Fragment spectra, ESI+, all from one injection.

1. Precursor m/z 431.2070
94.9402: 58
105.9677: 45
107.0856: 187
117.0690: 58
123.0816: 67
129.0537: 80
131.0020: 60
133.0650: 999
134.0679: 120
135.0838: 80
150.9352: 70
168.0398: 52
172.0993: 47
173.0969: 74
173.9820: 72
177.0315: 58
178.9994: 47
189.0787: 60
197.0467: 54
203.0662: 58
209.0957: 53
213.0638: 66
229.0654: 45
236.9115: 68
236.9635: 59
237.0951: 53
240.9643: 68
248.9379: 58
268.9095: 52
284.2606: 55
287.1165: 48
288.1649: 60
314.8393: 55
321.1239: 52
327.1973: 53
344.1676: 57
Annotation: Ion formula C24H31O7+; adduct and structure open. A better scan would help confirm this. Eluted at 5.8 min.
Fragment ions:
  107.0856: C8H11+
  117.0690: C9H9+
  123.0816: C8H11O+
  129.0537: C6H9O3+
  133.0650: C9H9O+
  173.0969: C12H13O+
  197.0467: C9H9O5+
  209.0957: C15H13O+
  229.0654: C17H9O+
  237.0951: C9H17O7+
  327.1973: C21H27O3+

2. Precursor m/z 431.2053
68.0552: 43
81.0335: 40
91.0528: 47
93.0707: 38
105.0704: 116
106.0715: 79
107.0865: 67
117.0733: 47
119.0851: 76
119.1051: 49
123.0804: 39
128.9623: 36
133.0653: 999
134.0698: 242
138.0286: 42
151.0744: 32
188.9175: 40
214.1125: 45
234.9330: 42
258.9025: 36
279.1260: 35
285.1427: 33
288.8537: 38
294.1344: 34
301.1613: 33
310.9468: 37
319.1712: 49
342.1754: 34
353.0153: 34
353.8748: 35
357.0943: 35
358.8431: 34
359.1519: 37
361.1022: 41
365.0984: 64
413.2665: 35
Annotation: Ion formula C24H31O7+; adduct and structure open. A better scan would help confirm this. Eluted at 5.9 min.
Fragment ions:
  91.0528: C7H7+
  105.0704: C8H9+
  107.0865: C8H11+
  119.0851: C9H11+
  133.0653: C9H9O+
  319.1712: C22H23O2+

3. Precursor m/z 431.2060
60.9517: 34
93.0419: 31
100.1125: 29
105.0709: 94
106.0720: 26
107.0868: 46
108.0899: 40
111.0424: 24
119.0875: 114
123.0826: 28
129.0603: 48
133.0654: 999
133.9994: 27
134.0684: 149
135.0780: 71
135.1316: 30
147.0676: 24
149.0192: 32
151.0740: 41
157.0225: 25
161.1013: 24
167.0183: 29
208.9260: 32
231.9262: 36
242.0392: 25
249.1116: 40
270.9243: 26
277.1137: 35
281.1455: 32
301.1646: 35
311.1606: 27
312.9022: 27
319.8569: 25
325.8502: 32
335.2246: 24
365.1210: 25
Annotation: Ion formula C24H31O7+; adduct and structure open. A better scan would help confirm this. Eluted at 5.9 min.
Fragment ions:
  105.0709: C8H9+
  107.0868: C8H11+
  119.0875: C9H11+
  133.0654: C9H9O+

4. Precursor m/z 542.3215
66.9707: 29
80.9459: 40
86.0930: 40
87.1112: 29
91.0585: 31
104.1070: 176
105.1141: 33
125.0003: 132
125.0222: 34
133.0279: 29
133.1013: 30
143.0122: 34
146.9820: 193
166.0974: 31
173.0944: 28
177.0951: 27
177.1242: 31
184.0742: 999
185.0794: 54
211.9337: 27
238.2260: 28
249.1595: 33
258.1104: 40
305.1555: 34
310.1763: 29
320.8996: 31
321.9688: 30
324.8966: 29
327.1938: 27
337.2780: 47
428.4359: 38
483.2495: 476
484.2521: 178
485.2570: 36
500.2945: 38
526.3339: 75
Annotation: Tentative composition C26H50NNaO7P+. Likely class: Glycerophospholipids. Eluted at 6.4 min.
Fragment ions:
  104.1070: C5H14NO+
  146.9820: C2H5NaO4P+
  483.2495: C23H41NaO7P+ loss of C3H9N

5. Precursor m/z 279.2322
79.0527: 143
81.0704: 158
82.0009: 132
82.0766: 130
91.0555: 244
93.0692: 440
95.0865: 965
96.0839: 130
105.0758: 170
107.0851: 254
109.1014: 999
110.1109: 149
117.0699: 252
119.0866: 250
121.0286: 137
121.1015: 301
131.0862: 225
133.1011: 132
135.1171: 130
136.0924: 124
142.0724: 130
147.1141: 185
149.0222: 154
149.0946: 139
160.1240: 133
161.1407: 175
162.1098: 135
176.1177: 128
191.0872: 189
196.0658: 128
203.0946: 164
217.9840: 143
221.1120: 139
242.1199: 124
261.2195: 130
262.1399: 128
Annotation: Ion formula C18H31O2+; adduct and structure open. Eluted at 6.5 min.
Fragment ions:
  79.0527: C6H7+
  81.0704: C6H9+
  91.0555: C7H7+
  93.0692: C7H9+
  95.0865: C7H11+
  107.0851: C8H11+
  109.1014: C8H13+
  117.0699: C9H9+
  119.0866: C9H11+
  121.1015: C9H13+
  131.0862: C10H11+
  133.1011: C10H13+
  135.1171: C10H15+
  261.2195: C18H29O+ loss of H2O

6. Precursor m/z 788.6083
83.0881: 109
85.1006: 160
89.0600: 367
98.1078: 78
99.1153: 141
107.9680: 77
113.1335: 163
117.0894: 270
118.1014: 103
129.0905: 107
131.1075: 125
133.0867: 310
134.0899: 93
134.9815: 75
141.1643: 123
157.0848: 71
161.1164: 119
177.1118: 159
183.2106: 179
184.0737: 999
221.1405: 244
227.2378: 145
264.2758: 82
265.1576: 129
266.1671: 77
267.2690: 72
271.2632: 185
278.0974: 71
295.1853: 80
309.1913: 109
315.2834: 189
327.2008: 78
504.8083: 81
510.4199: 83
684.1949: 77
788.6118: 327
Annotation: By mass alone: 141.1643 C10H21+, 113.1335 C8H17+, 89.0600 C4H9O2+, 85.1006 C6H13+. Formula: undetermined. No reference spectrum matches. Eluted at 8.3 min.

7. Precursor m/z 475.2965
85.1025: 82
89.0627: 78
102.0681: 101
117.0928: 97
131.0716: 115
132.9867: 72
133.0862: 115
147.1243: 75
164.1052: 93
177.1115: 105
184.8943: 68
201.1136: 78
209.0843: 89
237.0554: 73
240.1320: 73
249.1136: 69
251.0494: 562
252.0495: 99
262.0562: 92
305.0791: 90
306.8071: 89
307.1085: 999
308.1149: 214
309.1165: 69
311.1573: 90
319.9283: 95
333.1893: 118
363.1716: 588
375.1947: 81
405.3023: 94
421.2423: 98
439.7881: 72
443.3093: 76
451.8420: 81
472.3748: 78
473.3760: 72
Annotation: Tentatively bis(2,4-ditert-butylphenyl) hydrogen phosphate, CC(C)(C)c1ccc(OP(=O)(O)Oc2ccc(C(C)(C)C)cc2C(C)(C)C)c(C(C)(C)C)c1 (C28H43O4P, [M+H]+). Likely class: Organic phosphoric acids and derivatives. A better scan would help confirm this. Eluted at 8.4 min.
Fragment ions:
  85.1025: C6H13+
  307.1085: C16H20O4P+
  363.1716: C20H28O4P+
Chance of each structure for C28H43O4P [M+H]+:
  bis(2,4-ditert-butylphenyl) hydrogen phosphate, CC(C)(C)c1ccc(OP(=O)(O)Oc2ccc(C(C)(C)C)cc2C(C)(C)C)c(C(C)(C)C)c1, p=0.51
  something else, p=0.49

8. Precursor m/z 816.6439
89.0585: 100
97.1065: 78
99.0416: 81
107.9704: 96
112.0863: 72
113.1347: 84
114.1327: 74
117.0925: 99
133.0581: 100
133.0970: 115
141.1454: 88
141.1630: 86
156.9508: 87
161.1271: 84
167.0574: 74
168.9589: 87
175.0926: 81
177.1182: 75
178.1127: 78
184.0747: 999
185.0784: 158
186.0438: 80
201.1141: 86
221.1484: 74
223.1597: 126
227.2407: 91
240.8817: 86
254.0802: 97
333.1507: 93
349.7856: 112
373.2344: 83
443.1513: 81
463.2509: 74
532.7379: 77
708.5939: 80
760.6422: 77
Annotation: By mass alone: 141.1630 C10H21+, 117.0925 C6H13O2+, 89.0585 C4H9O2+. Formula: undetermined. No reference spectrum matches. Eluted at 8.9 min.

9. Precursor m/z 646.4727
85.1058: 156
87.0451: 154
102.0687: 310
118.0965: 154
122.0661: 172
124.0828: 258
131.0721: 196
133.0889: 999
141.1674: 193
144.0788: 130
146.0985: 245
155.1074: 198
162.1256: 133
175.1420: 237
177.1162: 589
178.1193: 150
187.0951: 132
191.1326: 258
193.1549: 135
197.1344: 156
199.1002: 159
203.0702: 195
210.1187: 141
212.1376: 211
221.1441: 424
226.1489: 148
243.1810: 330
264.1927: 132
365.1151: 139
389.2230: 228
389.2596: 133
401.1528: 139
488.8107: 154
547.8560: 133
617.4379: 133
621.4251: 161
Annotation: By mass alone: 118.0965 C4H12N3O+, 87.0451 C4H7O2+. Formula: undetermined. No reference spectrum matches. Eluted at 9.5 min.

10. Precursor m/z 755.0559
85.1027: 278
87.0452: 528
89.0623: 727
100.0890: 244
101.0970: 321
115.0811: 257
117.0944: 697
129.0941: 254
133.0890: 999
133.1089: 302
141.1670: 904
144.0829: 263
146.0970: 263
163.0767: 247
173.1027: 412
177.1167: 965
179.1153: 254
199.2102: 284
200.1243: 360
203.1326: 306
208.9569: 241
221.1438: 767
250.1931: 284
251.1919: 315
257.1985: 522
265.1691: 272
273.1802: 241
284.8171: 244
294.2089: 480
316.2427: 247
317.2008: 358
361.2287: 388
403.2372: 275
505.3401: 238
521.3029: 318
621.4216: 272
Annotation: By mass alone: 146.0970 C10H12N+, 87.0452 C4H7O2+, 85.1027 C6H13+. Formula: undetermined. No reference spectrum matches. Eluted at 9.8 min.

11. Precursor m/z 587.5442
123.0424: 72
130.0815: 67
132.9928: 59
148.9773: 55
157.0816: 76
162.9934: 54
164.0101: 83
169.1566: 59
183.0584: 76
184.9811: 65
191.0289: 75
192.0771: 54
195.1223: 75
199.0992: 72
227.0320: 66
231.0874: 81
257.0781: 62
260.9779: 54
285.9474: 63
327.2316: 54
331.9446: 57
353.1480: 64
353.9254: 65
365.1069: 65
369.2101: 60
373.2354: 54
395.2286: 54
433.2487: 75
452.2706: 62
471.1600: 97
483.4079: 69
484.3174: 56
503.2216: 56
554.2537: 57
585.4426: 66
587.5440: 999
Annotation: Tentative composition C36H72N2NaO2+. Another ion of the same compound would help confirm this. Eluted at 10.4 min.

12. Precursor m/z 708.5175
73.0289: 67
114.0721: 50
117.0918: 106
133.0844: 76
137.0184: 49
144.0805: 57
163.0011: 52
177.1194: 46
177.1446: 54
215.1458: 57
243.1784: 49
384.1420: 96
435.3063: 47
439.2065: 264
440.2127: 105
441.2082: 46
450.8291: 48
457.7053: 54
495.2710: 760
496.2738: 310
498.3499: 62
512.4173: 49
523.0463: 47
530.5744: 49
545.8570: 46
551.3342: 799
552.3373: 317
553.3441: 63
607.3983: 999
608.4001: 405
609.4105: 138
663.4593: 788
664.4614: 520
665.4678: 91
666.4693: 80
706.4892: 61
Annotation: Neutral losses: C2H7N to 663.4593. By mass alone: 73.0289 C3H5O2+. Formula: undetermined. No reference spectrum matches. Eluted at 11.4 min.

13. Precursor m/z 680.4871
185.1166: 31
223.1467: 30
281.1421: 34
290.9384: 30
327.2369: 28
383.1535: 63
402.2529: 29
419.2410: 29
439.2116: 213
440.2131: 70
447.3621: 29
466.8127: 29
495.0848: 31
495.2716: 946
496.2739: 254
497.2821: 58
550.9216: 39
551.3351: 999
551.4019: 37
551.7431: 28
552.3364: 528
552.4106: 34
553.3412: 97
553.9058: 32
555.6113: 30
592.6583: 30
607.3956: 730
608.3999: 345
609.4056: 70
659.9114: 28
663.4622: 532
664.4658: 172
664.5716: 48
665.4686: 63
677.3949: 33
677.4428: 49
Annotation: [M+NH4]+ of C42H63O4P, probably Tris(2,4-di-tert-butylphenyl)phosphate, CC(C)(C)c1ccc(OP(=O)(Oc2ccc(C(C)(C)C)cc2C(C)(C)C)Oc2ccc(C(C)(C)C)cc2C(C)(C)C)c(C(C)(C)C)c1. Likely class: Organic phosphoric acids and derivatives. A better scan would help confirm this. Eluted at 11.4 min.
Fragment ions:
  495.2716: C30H40O4P+
  497.2821: C30H42O4P+
  551.3351: C34H48O4P+
  607.3956: C38H56O4P+ loss of C4H11N
Chance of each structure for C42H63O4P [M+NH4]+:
  Tris(2,4-di-tert-butylphenyl)phosphate, CC(C)(C)c1ccc(OP(=O)(Oc2ccc(C(C)(C)C)cc2C(C)(C)C)Oc2ccc(C(C)(C)C)cc2C(C)(C)C)c(C(C)(C)C)c1, p=0.74
  something else, p=0.26

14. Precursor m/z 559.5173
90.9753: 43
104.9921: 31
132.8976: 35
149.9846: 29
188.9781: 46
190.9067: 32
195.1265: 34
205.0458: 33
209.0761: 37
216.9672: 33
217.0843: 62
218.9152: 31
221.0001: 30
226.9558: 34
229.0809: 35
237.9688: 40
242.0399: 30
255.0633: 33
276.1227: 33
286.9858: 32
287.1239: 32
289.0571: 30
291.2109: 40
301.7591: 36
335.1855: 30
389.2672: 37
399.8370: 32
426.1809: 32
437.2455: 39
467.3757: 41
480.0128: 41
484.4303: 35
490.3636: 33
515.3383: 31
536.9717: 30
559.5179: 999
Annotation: Tentative composition C34H68N2NaO2+. Another ion of the same compound would help confirm this. Eluted at 12.8 min.

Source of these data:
Source: Homo sapiens
Acquired on: maXis
Method: RPLC positive mode, maXis impact HD
Material: breast milk
Data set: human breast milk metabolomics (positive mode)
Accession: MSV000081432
